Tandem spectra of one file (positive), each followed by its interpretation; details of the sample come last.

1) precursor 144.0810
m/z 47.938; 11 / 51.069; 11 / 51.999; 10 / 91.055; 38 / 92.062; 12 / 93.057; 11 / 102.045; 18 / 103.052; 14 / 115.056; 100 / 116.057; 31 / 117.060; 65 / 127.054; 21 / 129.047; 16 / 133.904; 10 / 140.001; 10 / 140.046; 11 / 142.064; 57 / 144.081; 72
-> The ion is C10H10N+. RT 1.5 min.

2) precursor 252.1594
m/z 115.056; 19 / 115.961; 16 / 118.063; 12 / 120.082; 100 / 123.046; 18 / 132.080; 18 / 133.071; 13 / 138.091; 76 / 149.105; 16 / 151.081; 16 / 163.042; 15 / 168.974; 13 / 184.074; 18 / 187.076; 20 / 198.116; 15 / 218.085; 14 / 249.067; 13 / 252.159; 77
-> Tentative composition C14H22NO3+. Much of the strong signal is not assigned to this ion. RT 2.6 min.

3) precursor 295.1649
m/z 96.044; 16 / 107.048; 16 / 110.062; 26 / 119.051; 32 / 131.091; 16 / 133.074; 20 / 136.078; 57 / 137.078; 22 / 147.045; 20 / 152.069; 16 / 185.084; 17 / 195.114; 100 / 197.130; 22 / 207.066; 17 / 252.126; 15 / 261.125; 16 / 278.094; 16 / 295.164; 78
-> C15H23N2O4+; most likely C15H22N2O4 as [M+H]+. No structure assigned. RT 2.4 min.

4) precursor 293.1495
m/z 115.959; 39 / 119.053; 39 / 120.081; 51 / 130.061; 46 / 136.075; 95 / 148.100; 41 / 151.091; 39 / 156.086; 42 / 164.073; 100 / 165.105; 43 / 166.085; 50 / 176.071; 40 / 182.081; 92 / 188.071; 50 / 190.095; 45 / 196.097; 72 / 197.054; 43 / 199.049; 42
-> Tentative composition C15H21N2O4+. A better scan would help confirm this. RT 1.5 min.
Peaks: 197.054: C8H9N2O4+; 196.097: C10H14NO3+; 188.071: C11H10NO2+; 182.081: C9H12NO3+; 176.071: C10H10NO2+; 166.085: C9H12NO2+; 136.075: C8H10NO+; 120.081: C8H10N+

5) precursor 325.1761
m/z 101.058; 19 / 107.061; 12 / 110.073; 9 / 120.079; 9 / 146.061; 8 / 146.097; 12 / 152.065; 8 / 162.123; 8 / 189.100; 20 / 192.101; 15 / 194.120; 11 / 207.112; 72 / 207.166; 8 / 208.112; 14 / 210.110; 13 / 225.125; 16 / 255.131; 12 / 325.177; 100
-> Tentative composition C16H25N2O5+. A better scan would help confirm this. RT 2.4 min.
Peaks: 325.177: C16H25N2O5+ precursor; 255.131: C12H19N2O4+; 225.125: C11H17N2O3+; 210.110: C11H16NO3+; 208.112: C15H14N+; 207.112: C11H15N2O2+; 192.101: C11H14NO2+; 189.100: C11H13N2O+; 146.097: C10H12N+; 146.061: C9H8NO+; 120.079: C8H10N+; 107.061: C6H7N2+; 101.058: C5H9O2+

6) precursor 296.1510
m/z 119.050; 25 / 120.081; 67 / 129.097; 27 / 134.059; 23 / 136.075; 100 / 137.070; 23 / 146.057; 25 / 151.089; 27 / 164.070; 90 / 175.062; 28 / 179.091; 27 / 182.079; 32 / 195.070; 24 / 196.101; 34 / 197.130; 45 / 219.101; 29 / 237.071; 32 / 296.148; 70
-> C15H22NO5+; most likely C15H21NO5 as [M+H]+. No structure assigned. A better scan would help confirm this. RT 1.7 min.
Peaks: 296.148: C15H22NO5+ precursor; 219.101: C13H15O3+; 182.079: C9H12NO3+; 179.091: C7H15O5+; 164.070: C9H10NO2+; 136.075: C8H10NO+; 134.059: C8H8NO+; 120.081: C8H10N+; 119.050: C8H7O+

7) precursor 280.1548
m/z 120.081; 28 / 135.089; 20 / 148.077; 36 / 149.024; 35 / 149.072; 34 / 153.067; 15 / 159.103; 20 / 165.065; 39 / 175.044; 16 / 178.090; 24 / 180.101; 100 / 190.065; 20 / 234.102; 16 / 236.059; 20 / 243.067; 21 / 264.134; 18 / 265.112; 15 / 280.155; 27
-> Tentative composition C15H22NO4+. Much of the strong signal is not assigned to this ion. RT 2.6 min.

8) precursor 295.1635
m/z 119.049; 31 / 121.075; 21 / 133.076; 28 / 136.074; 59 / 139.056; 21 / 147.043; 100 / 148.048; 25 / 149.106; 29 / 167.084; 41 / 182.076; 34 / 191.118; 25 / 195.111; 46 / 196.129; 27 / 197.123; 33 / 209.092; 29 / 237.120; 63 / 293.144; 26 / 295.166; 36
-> C15H23N2O4+; most likely C15H22N2O4 as [M+H]+. No structure assigned. A better scan would help confirm this. RT 2.1 min.
Peaks: 295.166: C15H23N2O4+ precursor; 237.120: C12H17N2O3+; 209.092: C10H13N2O3+; 195.111: C10H15N2O2+; 191.118: C11H15N2O+; 167.084: C13H11+; 149.106: C9H13N2+; 147.043: C9H7O2+; 136.074: C8H10NO+; 133.076: C8H9N2+; 121.075: C7H9N2+; 119.049: C8H7O+

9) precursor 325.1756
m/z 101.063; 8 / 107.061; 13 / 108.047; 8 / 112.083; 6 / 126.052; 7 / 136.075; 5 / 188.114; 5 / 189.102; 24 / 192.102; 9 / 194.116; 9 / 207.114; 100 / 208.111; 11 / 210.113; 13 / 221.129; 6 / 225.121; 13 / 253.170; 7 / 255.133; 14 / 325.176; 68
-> Tentative composition C16H25N2O5+. A better scan would help confirm this. RT 2.5 min.
Peaks: 325.176: C16H25N2O5+ precursor; 255.133: C12H19N2O4+; 225.121: C11H17N2O3+; 221.129: C12H17N2O2+; 210.113: C11H16NO3+; 208.111: C15H14N+; 207.114: C11H15N2O2+; 194.116: C11H16NO2+; 192.102: C11H14NO2+; 189.102: C11H13N2O+; 136.075: C8H10NO+; 107.061: C6H7N2+

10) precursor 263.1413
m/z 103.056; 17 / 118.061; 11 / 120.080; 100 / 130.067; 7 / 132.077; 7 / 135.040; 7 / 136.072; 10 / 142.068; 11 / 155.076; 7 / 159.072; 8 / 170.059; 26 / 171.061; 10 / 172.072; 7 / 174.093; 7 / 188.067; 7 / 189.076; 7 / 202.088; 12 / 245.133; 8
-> C14H19N2O3+; most likely C14H18N2O3 as [M+H]+. No structure assigned. A better scan would help confirm this. RT 1.8 min.
Peaks: 170.059: C11H8NO+; 120.080: C8H10N+

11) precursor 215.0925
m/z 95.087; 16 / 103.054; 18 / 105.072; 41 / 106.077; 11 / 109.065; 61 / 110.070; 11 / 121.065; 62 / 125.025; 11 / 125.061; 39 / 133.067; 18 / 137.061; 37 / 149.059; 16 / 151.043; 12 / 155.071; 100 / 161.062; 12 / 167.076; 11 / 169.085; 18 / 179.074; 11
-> Tentative composition C10H15O5+. RT 1.5 min.
Peaks: 169.085: C9H13O3+; 155.071: C8H11O3+; 149.059: C9H9O2+; 137.061: C8H9O2+; 121.065: C8H9O+; 109.065: C7H9O+; 103.054: C8H7+; 95.087: C7H11+

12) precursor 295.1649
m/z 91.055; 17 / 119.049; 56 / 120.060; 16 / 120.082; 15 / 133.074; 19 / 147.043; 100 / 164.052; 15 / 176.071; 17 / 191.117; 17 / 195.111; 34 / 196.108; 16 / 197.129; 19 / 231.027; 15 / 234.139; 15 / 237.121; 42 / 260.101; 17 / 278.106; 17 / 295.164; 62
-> C15H23N2O4+; most likely C15H22N2O4 as [M+H]+. No structure assigned. A better scan would help confirm this. RT 2.2 min.
Peaks: 295.164: C15H23N2O4+ precursor; 237.121: C12H17N2O3+; 197.129: C10H17N2O2+; 195.111: C10H15N2O2+; 191.117: C11H15N2O+; 176.071: C10H10NO2+; 147.043: C9H7O2+; 133.074: C8H9N2+; 120.082: C8H10N+; 119.049: C8H7O+; 91.055: C7H7+

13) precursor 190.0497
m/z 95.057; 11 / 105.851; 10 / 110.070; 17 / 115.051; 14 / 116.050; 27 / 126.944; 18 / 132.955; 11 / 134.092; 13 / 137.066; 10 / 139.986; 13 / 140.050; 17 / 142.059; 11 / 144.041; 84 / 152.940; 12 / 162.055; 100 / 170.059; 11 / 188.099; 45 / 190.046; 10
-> Tentative composition C10H8NO3+. RT 1.9 min.

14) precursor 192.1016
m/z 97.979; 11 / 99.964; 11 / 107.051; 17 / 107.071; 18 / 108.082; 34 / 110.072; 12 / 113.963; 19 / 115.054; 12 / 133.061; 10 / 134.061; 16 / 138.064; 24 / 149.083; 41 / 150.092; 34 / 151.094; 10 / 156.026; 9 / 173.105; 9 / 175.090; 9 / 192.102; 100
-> Tentative composition C11H14NO2+. RT 2.6 min.

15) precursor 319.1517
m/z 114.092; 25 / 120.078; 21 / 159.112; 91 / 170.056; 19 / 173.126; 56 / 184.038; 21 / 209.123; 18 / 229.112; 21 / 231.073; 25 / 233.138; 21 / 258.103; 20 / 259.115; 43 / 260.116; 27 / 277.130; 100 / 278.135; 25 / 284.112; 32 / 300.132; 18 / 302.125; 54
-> Tentative composition C14H19N6O3+. A better scan would help confirm this. RT 2.5 min.
Peaks: 302.125: C14H16N5O3+; 284.112: C14H14N5O2+; 277.130: C13H17N4O3+; 259.115: C13H15N4O2+; 233.138: C12H17N4O+; 231.073: C12H11N2O3+; 184.038: C11H6NO2+; 170.056: C6H8N3O3+; 159.112: C7H15N2O2+; 114.092: C6H12NO+

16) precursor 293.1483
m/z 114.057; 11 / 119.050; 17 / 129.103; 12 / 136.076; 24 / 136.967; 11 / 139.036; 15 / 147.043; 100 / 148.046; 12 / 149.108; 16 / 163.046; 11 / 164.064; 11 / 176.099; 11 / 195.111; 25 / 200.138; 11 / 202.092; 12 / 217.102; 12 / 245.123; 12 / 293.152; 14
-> C15H21N2O4+; most likely C15H20N2O4 as [M+H]+. No structure assigned. A better scan would help confirm this. RT 2.1 min.
Peaks: 195.111: C10H15N2O2+; 149.108: C9H13N2+; 147.043: C9H7O2+; 136.076: C8H10NO+; 129.103: C6H13N2O+; 119.050: C8H7O+
Ranked candidates for C15H20N2O4 [M+H]+: NC(CCCCNC(=O)C=Cc1ccc(O)cc1)C(=O)O (in silico): 10%; something else: 90%

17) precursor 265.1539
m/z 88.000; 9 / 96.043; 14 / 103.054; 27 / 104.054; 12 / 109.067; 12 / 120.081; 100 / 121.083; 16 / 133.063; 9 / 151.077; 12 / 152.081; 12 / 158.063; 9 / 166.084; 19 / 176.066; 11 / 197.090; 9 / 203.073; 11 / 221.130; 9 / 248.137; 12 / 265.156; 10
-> Tentative composition C14H21N2O3+. Class: Carboxylic acids and derivatives. RT 1.6 min.
Peaks: 265.156: C14H21N2O3+ precursor; 221.130: C12H17N2O2+; 197.090: C9H13N2O3+; 166.084: C9H12NO2+; 133.063: C9H9O+; 120.081: C8H10N+; 103.054: C8H7+; 96.043: C5H6NO+

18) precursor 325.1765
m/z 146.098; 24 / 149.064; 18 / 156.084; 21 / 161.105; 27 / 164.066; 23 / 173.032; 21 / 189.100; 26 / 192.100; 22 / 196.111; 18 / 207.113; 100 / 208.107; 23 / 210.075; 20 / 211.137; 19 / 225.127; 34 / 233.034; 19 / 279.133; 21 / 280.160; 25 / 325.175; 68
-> Tentative composition C16H25N2O5+. A better scan would help confirm this. RT 2.2 min.
Peaks: 325.175: C16H25N2O5+ precursor; 279.133: C14H19N2O4+; 210.075: C10H12NO4+; 207.113: C11H15N2O2+; 196.111: C14H14N+; 192.100: C11H14NO2+; 189.100: C11H13N2O+; 161.105: C10H13N2+

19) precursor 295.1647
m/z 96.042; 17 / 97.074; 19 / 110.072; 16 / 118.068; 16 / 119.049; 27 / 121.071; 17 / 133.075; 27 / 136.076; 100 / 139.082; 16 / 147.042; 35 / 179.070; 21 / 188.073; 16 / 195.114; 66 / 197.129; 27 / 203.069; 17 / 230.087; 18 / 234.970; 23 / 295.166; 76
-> C15H23N2O4+; most likely C15H22N2O4 as [M+H]+. No structure assigned. RT 2.4 min.
Peaks: 295.166: C15H23N2O4+ precursor; 203.069: C12H11O3+; 197.129: C10H17N2O2+; 195.114: C10H15N2O2+; 179.070: C10H11O3+; 147.042: C9H7O2+; 136.076: C8H10NO+; 133.075: C8H9N2+; 119.049: C8H7O+; 97.074: C5H9N2+; 96.042: C5H6NO+

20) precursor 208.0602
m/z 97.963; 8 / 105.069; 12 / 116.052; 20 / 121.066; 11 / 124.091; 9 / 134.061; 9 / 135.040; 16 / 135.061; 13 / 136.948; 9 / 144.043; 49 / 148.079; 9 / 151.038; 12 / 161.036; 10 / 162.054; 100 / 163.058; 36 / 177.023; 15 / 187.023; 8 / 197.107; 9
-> Tentative composition C10H10NO4+. RT 2.1 min.
Peaks: 162.054: C9H8NO2+; 151.038: C8H7O3+; 144.043: C9H6NO+; 134.061: C8H8NO+; 121.066: C8H9O+; 105.069: C8H9+

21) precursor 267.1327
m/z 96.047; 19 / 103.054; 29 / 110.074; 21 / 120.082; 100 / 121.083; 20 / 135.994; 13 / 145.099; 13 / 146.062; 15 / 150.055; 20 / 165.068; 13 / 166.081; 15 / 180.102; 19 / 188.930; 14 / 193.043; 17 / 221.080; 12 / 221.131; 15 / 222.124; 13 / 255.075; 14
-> Tentative composition C13H19N2O4+. A better scan would help confirm this. Much of the strong signal is not assigned to this ion. RT 1.7 min.

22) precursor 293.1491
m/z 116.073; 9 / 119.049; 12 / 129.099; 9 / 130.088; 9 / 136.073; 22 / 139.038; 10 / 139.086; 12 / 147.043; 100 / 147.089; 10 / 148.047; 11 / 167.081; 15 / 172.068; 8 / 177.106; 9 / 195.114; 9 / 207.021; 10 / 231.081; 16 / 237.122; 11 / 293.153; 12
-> C15H21N2O4+; most likely C15H20N2O4 as [M+H]+. No structure assigned. Class: Cinnamic acids and derivatives. A better scan would help confirm this. RT 2.2 min.
Peaks: 237.122: C12H17N2O3+; 195.114: C10H15N2O2+; 167.081: C8H11N2O2+; 147.043: C9H7O2+; 139.086: C7H11N2O+; 139.038: C7H7O3+; 119.049: C8H7O+
Ranked candidates for C15H20N2O4 [M+H]+: NC(CCCCNC(=O)C=Cc1ccc(O)cc1)C(=O)O (in silico): 11%; something else: 89%

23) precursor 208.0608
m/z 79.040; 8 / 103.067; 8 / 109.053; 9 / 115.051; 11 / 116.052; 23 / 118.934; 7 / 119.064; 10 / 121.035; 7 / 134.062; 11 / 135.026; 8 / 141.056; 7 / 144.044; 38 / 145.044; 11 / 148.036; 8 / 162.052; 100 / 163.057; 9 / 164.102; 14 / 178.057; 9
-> C10H10NO4+; most likely C10H9NO4 as [M+H]+. No structure assigned. RT 2.0 min.
Peaks: 162.052: C9H8NO2+; 144.044: C9H6NO+

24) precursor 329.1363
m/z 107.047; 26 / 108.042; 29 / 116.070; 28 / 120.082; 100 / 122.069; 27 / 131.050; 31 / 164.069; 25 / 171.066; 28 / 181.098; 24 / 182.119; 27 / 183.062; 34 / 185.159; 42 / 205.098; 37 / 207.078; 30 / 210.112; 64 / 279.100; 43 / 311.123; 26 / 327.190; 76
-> Neutral losses: H2O to 311.123. Low-mass fragments fit 116.070 C5H10NO2+. RT 2.7 min.

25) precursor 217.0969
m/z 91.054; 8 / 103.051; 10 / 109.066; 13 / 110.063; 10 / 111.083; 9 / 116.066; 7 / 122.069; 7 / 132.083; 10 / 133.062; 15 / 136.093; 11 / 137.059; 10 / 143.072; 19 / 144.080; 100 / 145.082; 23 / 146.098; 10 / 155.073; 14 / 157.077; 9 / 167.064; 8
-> C12H13N2O2+; most likely C12H12N2O2 as [M+H]+. No structure assigned. RT 1.7 min.
Peaks: 144.080: C10H10N+; 137.059: C8H9O2+; 133.062: C9H9O+; 109.066: C7H9O+; 103.051: C3H7N2O2+; 91.054: C7H7+

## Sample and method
Organisms in the study include: Homo sapiens, Rattus norvegicus
Mass spectrometer: maXis
Preparation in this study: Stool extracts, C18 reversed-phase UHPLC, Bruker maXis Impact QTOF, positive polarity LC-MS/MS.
Material: stool
Method: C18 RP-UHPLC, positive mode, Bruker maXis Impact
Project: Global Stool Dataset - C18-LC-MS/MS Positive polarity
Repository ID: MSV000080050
